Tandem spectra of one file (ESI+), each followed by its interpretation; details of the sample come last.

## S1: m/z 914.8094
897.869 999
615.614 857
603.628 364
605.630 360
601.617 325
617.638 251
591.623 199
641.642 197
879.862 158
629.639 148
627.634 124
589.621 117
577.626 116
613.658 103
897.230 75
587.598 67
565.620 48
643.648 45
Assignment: Ion formula probably C58H108NO6+. This scan alone may not settle the call. tR 71.2 min.

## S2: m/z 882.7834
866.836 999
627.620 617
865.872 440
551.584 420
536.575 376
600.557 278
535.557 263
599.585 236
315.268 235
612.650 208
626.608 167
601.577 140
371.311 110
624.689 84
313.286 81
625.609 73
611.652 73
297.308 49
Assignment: Ion formula probably C57H104NO5+. This scan alone may not settle the call. tR 71.1 min.

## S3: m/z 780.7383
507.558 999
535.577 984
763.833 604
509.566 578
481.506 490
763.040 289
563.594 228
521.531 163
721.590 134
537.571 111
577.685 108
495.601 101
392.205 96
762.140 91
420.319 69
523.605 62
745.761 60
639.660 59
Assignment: Ion formula probably C49H98NO5+. tR 71.1 min.

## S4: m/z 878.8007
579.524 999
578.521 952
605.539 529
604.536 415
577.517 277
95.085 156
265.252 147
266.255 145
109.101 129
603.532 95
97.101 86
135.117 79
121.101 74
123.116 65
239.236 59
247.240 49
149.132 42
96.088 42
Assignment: Low-mass fragments fit 135.117 C10H15+, 123.116 C9H15+, 121.101 C9H13+, 109.101 C8H13+, 97.101 C7H13+, 95.085 C7H11+. No formula scored well. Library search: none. tR 71.2 min.

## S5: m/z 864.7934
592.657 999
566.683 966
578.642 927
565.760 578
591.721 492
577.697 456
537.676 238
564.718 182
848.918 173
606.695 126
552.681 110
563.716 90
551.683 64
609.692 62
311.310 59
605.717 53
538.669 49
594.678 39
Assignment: Ion formula probably C54H106NO6+. This scan alone may not settle the call. tR 71.5 min.

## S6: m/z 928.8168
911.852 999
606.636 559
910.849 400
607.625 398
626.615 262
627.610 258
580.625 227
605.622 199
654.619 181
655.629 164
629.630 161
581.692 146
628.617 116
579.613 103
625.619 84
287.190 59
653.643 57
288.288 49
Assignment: The ion is C59H108NO6+. What was isolated is the M+2 isotope of that ion. tR 71.3 min.

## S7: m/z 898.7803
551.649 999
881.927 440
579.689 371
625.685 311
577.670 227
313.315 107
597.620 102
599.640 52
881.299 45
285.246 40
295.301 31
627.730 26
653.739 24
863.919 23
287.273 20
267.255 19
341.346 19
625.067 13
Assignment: Ion formula probably C57H104NO6+. tR 70.9 min.

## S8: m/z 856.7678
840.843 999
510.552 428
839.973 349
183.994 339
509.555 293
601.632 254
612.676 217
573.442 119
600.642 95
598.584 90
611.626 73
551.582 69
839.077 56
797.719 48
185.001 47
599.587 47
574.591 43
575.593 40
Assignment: Ion formula probably C55H102NO5+. This scan alone may not settle the call. tR 71.0 min.

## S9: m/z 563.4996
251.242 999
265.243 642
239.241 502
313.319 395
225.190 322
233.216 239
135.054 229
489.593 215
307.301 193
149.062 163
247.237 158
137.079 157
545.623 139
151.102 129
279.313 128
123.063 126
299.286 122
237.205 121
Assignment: The ion is C36H67O4+. This scan alone may not settle the call. tR 71.0 min.

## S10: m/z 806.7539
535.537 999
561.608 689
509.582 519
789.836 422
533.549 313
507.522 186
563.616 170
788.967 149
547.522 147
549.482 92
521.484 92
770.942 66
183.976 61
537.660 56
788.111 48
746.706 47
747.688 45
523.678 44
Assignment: Ion formula probably C51H100NO5+. This scan alone may not settle the call. tR 71.2 min.

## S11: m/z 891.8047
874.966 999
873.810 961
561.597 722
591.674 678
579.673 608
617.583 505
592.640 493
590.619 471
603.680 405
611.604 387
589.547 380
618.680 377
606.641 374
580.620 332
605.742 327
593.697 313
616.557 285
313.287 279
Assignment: Ion formula probably C55H107N2O6+. This ion alone may not settle the call. tR 71.2 min.

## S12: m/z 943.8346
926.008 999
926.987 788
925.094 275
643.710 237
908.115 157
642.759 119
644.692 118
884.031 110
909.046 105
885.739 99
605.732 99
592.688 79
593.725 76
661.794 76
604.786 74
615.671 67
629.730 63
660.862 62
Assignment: The ion is C59H111N2O6+. This ion alone may not settle the call. Much of the strong signal is not assigned to this ion. tR 71.4 min.

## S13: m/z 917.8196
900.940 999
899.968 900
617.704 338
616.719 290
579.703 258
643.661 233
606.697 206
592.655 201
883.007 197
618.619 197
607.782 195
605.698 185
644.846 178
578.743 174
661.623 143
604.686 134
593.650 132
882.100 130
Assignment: Ion formula probably C57H109N2O6+. This scan alone may not settle the call. tR 71.3 min.

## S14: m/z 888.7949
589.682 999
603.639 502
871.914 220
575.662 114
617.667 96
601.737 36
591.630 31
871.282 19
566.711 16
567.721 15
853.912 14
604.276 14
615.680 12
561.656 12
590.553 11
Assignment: Ion formula probably C56H106NO6+. This scan alone may not settle the call. tR 70.9 min.

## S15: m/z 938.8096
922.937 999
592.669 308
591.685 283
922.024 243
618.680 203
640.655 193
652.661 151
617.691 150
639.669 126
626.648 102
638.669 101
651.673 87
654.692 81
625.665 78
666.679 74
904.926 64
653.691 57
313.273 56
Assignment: Ion formula probably C60H108NO6+. tR 71.0 min.

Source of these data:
Organism or sample type: Homo sapiens
Acquired on: LTQ Orbitrap Velos
Sample: method: lipidomics, positive mode; time: 7 hours; treatment: MERS-CoV expressing RFP infection; material: Calu-3 2B4 cells
Study: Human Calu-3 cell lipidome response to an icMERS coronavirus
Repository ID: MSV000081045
